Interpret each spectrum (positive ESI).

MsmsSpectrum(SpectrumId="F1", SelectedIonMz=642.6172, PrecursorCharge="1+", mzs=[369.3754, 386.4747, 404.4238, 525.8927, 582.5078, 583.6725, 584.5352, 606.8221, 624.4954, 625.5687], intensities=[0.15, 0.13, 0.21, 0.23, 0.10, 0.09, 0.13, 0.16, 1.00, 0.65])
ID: Tentative composition C43H80NO2+. A better scan would help confirm this. Observed at 4368 s.

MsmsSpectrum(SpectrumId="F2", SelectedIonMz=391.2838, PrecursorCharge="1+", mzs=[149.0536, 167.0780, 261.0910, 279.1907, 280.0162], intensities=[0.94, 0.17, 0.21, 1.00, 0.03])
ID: Tentative composition C24H39O4+. Some main peaks are unassigned, so the spectrum may be mixed. Observed at 4372 s.

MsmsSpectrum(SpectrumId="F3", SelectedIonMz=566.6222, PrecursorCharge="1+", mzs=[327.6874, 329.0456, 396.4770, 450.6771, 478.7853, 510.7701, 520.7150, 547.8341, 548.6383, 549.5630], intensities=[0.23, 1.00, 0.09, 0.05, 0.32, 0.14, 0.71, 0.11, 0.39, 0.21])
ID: The ion is C38H80NO+. A better scan would help confirm this. Observed at 4373 s.

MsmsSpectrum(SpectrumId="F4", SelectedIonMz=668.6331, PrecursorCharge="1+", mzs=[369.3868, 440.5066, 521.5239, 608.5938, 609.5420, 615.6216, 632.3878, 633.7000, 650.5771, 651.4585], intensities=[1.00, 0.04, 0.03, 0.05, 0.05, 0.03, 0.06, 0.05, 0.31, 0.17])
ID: Tentative composition C45H82NO2+. A better scan would help confirm this. Observed at 4381 s.

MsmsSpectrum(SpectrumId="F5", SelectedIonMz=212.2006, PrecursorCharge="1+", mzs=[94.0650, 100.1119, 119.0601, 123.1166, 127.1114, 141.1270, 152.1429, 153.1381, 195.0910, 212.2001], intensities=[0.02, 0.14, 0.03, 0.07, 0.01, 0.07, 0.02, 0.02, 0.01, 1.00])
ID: Ion C13H26NO+, likely [M+H]+ of C13H25NO; structure open. Estimated probability 0.75. Observed at 4385 s.
Assigned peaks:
  212.2001 precursor
  152.1429 C10H18N+ loss of C3H8O
  141.1270 C9H17O+ loss of C4H9N
  127.1114 C8H15O+ loss of C5H11N
  123.1166 C9H15+ loss of C4H11NO
  100.1119 C6H14N+
  94.0650 C6H8N+

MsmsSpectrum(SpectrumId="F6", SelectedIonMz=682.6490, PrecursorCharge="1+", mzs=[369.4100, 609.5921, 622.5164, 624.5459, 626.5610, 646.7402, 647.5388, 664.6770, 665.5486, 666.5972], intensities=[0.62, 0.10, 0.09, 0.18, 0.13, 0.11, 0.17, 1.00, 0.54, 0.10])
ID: Tentative composition C46H84NO2+. A better scan would help confirm this. Observed at 4390 s.

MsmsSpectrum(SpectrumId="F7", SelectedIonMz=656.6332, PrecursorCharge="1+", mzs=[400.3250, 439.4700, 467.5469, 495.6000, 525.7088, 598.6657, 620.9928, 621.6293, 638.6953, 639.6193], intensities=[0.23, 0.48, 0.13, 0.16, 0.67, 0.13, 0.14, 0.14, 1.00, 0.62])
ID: Tentative composition C44H82NO2+. A better scan would help confirm this. Observed at 4391 s.

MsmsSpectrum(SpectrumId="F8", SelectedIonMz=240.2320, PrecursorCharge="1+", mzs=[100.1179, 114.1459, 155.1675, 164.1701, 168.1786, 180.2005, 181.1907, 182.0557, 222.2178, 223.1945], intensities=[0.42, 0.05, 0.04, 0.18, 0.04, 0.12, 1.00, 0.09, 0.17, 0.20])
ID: Tentative composition C15H30NO+. Some main peaks are unassigned, so the spectrum may be mixed. Observed at 4394 s.

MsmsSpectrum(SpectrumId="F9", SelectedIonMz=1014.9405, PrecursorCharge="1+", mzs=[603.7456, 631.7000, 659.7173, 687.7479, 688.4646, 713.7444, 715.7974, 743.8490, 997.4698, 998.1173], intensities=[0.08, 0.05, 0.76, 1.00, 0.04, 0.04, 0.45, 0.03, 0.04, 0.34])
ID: Tentative composition C65H124NO6+. Observed at 4397 s.

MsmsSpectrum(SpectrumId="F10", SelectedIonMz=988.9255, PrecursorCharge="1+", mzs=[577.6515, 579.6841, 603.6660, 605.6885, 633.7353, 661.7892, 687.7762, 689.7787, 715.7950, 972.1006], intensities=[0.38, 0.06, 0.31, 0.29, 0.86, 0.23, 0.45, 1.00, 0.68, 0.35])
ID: Tentative composition C63H122NO6+. Likely class: Glycerolipids. Estimated probability 0.88. Observed at 4398 s.
Assigned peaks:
  687.7762 C49H99+

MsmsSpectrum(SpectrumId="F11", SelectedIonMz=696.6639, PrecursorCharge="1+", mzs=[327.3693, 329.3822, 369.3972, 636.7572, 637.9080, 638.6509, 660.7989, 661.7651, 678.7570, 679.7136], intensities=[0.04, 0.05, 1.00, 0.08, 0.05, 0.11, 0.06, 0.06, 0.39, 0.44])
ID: Tentative composition C47H86NO2+. A better scan would help confirm this. Estimated probability 0.80. Observed at 4408 s.

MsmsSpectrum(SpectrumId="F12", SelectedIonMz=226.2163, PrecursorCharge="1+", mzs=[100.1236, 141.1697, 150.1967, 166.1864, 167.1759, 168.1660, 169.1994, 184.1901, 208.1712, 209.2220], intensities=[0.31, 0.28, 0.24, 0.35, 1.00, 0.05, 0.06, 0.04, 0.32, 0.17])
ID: Tentative composition C14H28NO+. A better scan would help confirm this. Some main peaks are unassigned, so the spectrum may be mixed. Observed at 4414 s.

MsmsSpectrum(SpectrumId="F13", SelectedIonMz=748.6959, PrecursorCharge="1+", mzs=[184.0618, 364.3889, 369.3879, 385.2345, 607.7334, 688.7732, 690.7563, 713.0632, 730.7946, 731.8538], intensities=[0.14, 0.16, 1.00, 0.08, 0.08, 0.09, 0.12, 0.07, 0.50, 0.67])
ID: Tentative composition C51H90NO2+. A better scan would help confirm this. Some main peaks are unassigned, so the spectrum may be mixed. Observed at 4421 s.

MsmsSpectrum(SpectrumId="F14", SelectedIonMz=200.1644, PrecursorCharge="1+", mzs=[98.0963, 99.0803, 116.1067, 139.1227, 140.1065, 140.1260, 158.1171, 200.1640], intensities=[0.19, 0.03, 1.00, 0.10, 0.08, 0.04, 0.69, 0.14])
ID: Ion C11H22NO2+, likely [M+H]+ of C11H21NO2; structure open. Estimated probability 0.74. Observed at 4423 s.
Assigned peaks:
  200.1640 precursor
  158.1171 C8H16NO2+ loss of C3H6
  140.1065 C8H14NO+ loss of C3H8O
  116.1067 C6H14NO+ loss of C5H8O
  98.0963 C6H12N+

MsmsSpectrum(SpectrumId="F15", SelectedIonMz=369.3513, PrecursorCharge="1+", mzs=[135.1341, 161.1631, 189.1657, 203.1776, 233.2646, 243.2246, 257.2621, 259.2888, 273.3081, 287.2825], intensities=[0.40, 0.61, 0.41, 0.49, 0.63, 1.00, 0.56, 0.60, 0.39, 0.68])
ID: The ion is C27H45+. A better scan would help confirm this. Some main peaks are unassigned, so the spectrum may be mixed. Observed at 4425 s.

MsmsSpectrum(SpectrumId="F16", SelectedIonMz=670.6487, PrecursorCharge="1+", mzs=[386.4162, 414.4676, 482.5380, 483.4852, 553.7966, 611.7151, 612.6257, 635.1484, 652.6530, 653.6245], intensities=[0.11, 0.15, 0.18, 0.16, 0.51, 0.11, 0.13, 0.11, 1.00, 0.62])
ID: Ion C45H84NO2+, likely [M+NH4]+ of C45H80O2; structure open. Observed at 4425 s.

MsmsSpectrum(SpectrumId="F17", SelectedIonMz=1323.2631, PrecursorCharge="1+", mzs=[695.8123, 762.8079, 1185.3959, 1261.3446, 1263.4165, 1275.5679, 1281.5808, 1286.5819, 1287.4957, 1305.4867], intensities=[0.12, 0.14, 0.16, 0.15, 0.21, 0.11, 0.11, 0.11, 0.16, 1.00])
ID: Tentative composition C90H164NO4+. This ion alone may not settle the call. Observed at 4426 s.

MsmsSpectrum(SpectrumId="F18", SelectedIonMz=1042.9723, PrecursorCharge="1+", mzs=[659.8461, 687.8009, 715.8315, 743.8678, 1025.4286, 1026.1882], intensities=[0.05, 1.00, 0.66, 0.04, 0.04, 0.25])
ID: Tentative composition C67H128NO6+. A better scan would help confirm this. Observed at 4428 s.

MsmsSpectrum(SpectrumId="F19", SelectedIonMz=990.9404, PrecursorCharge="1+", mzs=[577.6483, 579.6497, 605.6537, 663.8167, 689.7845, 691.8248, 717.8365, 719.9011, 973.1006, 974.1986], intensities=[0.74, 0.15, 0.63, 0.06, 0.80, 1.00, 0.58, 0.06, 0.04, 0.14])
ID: Tentative composition C63H124NO6+. Estimated probability 0.83. Observed at 4433 s.
Assigned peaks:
  689.7845 C49H101+
  605.6537 C42H85O+

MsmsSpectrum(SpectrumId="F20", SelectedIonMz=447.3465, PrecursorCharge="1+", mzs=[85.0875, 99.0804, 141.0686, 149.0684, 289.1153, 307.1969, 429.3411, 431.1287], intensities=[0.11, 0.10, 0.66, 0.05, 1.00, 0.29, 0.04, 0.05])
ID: Tentative composition C28H47O4+. A better scan would help confirm this. Some main peaks are unassigned, so the spectrum may be mixed. Observed at 4439 s.

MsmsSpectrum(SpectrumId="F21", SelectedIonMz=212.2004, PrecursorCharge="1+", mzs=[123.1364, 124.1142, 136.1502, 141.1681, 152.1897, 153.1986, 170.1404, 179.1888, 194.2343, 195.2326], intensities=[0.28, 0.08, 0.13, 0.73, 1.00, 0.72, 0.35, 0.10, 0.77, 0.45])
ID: Tentative composition C13H26NO+. Some main peaks are unassigned, so the spectrum may be mixed. Observed at 4448 s.

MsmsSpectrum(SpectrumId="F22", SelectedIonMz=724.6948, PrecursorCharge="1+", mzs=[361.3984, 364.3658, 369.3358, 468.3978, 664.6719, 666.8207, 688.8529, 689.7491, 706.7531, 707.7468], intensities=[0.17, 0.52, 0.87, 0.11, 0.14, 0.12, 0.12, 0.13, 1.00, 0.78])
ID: Tentative composition C49H90NO2+. Observed at 4458 s.

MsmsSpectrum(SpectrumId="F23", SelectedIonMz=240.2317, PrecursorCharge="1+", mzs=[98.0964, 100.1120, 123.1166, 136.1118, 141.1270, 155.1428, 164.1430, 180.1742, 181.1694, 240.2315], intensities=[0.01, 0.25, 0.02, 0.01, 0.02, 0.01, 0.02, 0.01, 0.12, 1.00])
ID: Tentative composition C15H30NO+. Estimated probability 0.64. Observed at 4473 s.
Assigned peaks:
  240.2315 precursor
  141.1270 C9H17O+ loss of C6H13N
  123.1166 C9H15+
  100.1120 C6H14N+

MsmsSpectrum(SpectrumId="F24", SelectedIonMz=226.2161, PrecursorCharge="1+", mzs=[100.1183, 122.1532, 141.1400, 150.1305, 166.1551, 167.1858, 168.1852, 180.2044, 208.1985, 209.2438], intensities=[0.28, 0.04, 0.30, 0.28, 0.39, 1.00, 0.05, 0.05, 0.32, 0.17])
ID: Tentative composition C14H28NO+. A better scan would help confirm this. Some main peaks are unassigned, so the spectrum may be mixed. Observed at 4477 s.

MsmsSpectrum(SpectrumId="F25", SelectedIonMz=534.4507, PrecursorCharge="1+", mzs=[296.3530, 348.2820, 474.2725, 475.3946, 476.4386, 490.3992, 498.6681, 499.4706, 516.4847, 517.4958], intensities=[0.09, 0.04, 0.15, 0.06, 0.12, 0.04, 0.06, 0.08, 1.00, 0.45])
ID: Tentative composition C33H60NO4+. A better scan would help confirm this. Observed at 4481 s.

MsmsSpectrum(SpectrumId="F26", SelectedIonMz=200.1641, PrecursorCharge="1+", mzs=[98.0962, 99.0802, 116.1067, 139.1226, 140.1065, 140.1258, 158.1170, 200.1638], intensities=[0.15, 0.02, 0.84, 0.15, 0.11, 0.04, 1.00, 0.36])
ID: Ion C11H22NO2+, likely [M+H]+ of C11H21NO2; structure open. Estimated probability 0.74. Observed at 4482 s.
Assigned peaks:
  200.1638 precursor
  158.1170 C8H16NO2+ loss of C3H6
  140.1065 C8H14NO+ loss of C3H8O
  116.1067 C6H14NO+ loss of C5H8O
  98.0962 C6H12N+

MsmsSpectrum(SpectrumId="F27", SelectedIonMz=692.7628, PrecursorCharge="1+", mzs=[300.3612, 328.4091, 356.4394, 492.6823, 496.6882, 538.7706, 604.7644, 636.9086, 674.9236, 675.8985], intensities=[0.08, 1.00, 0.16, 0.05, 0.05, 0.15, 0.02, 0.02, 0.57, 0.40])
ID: Reads as inorganic or metal-containing ion. A better scan would help confirm this. Estimated probability 0.76. Observed at 4487 s.

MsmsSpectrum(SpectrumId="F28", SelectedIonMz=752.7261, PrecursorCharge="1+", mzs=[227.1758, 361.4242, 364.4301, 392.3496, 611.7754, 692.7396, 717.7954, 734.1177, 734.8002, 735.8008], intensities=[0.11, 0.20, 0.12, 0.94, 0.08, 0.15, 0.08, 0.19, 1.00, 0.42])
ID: Tentative composition C51H94NO2+. Observed at 4497 s.

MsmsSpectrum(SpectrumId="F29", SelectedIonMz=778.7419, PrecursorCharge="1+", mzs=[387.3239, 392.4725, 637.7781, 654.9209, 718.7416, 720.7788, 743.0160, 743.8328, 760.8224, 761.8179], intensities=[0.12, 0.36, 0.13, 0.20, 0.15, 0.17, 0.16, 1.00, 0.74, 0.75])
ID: Tentative composition C53H96NO2+. Some main peaks are unassigned, so the spectrum may be mixed. Observed at 4503 s.

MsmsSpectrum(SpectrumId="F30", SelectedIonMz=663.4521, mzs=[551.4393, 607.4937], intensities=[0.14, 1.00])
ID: The ion is C42H64O4P+. A better scan would help confirm this. Some main peaks are unassigned, so the spectrum may be mixed. Observed at 4507 s.

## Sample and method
Organism: Homo sapiens
Mass spectrometer: LTQ Orbitrap Velos
Preparation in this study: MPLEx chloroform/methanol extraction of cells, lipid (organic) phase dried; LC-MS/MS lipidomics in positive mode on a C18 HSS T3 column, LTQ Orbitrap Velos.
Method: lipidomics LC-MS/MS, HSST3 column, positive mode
Material: primary lung fibroblasts
Treatment: icMERS-CoV infection
Time: 48 h
Study: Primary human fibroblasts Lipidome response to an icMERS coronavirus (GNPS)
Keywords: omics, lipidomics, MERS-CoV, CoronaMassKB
